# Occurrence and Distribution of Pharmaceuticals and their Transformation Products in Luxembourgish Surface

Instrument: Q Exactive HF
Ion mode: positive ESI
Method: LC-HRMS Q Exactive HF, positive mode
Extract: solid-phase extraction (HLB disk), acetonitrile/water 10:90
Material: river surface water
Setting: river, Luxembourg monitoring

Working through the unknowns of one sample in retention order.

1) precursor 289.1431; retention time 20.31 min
289.1411	100 precursor
90.9764	83
271.1681	63
57.0699	38 C4H9+
95.0854	36 C7H11+
243.2103	32
109.1010	30 C8H13+
271.2047	30
149.1322	28 C11H17+
175.1479	27 C13H19+
135.1166	25 C10H15+
120.9565	24
147.1162	24 C11H15+
123.1165	24 C9H15+
121.1008	23 C9H13+
243.1738	23
229.1944	23
71.0855	22 C5H11+
80.9477	22
81.0698	19 C6H9+
159.1171	19 C12H15+
253.1940	18
Which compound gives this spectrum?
Best ion formula, uncertain: C17H21O4+.

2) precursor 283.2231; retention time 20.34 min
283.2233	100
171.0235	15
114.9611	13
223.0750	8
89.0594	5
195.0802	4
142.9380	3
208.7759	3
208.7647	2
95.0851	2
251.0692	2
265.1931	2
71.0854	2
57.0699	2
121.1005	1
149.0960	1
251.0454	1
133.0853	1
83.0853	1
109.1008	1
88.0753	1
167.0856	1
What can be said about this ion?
By mass alone: 89.0594 C4H9O2+, 83.0853 C6H11+, 71.0854 C5H11+, 57.0699 C4H9+.

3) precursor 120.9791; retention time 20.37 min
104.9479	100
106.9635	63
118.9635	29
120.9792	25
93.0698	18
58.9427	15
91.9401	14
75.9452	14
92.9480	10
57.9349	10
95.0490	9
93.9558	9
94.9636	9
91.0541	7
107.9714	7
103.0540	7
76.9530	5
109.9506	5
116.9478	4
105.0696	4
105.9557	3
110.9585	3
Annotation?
Likely inorganic or metal-containing ion.

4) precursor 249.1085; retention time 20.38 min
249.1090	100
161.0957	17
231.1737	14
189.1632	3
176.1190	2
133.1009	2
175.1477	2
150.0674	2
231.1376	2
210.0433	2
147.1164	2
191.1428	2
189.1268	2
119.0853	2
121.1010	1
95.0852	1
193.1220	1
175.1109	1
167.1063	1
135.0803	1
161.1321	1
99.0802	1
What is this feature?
By mass alone: 147.1164 C11H15+, 135.0803 C9H11O+, 133.1009 C10H13+, 121.1010 C9H13+, 119.0853 C9H11+, 99.0802 C6H11O+, 95.0852 C7H11+.

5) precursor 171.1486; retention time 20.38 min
171.1486	100 precursor
89.0707	40 C3H9N2O+
72.0442	16 C3H6NO+
114.9611	7
57.0699	5 C4H9+
73.0282	4
83.0853	3 C6H11+ (*C1CCCCC1)
143.0851	2
69.0697	2
156.0929	1
108.9407	1
108.9194	1
115.0389	1
163.0618	1
156.8682	1
125.0260	1
83.0188	1
Identity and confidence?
Likely 3-Cyclohexyl-1,1-dimethylurea, CN(C)C(=O)NC1CCCCC1 (C9H18N2O, [M+H]+).
Structure candidates for C9H18N2O [M+H]+, most likely first: 3-Cyclohexyl-1,1-dimethylurea, CN(C)C(=O)NC1CCCCC1 (0.73) | none of these (0.27)

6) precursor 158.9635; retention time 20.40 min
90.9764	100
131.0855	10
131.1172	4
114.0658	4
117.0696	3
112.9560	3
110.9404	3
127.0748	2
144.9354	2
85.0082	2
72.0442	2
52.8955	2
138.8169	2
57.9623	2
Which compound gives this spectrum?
Likely inorganic or metal-containing ion.

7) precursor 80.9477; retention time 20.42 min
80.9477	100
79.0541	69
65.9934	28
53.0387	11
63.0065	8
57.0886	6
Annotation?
Unknown.

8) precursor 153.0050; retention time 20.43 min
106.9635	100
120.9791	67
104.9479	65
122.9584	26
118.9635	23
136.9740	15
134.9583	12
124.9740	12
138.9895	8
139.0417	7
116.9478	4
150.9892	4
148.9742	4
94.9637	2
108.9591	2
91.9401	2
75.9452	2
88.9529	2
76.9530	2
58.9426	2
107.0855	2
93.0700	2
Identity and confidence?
Likely inorganic or metal-containing ion.

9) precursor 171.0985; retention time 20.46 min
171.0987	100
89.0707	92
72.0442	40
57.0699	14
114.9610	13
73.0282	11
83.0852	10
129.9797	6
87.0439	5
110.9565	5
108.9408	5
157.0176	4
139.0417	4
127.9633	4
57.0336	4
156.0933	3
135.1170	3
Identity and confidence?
By mass alone: 57.0699 C4H9+.

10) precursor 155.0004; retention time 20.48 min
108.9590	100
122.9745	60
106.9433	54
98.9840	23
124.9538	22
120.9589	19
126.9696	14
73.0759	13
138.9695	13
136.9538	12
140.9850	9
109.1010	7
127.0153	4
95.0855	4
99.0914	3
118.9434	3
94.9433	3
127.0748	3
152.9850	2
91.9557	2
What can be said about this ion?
Neutral losses: C2H4 to 126.9696, CH4O to 122.9745, C2H6O to 108.9590.

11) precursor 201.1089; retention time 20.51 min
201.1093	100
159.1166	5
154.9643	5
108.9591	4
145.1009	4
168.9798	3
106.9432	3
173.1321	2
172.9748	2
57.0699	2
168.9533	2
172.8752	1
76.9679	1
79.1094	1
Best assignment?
Likely inorganic or metal-containing ion. A better scan would help confirm this.

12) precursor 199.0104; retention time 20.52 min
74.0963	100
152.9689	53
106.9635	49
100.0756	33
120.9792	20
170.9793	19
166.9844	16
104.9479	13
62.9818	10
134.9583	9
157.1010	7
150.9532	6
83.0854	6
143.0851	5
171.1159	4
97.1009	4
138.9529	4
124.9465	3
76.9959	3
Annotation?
Likely inorganic or metal-containing ion.

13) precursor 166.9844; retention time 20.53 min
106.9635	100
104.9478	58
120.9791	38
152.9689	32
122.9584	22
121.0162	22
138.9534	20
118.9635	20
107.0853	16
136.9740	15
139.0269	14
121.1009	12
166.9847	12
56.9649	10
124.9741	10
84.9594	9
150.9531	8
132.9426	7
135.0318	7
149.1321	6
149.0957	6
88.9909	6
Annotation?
Likely inorganic or metal-containing ion.

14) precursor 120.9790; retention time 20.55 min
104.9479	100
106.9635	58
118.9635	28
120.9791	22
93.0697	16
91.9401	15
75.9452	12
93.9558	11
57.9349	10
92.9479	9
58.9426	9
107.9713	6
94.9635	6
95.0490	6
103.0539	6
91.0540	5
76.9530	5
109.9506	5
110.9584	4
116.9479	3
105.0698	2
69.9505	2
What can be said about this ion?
Likely inorganic or metal-containing ion.

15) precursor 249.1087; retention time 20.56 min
249.1089	100 precursor
161.0956	14 C11H13O+
231.1736	10
133.1008	2 C10H13+
189.1633	2
150.0674	2 C9H10O2+•
231.1369	2
121.1007	2 C9H13+
176.1191	1
189.1266	1
165.1269	1 C11H17O+
203.1424	1
69.0698	1 C5H9+
147.1163	1 C11H15+
175.1478	1
213.1625	1
193.1218	1
119.0851	1 C9H11+
175.1113	1 C12H15O+
160.1246	1
95.0854	1 C7H11+
161.1319	1
Annotation?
Best ion formula, uncertain: C12H18NaO4+. This spectrum alone may not be enough to confirm it.
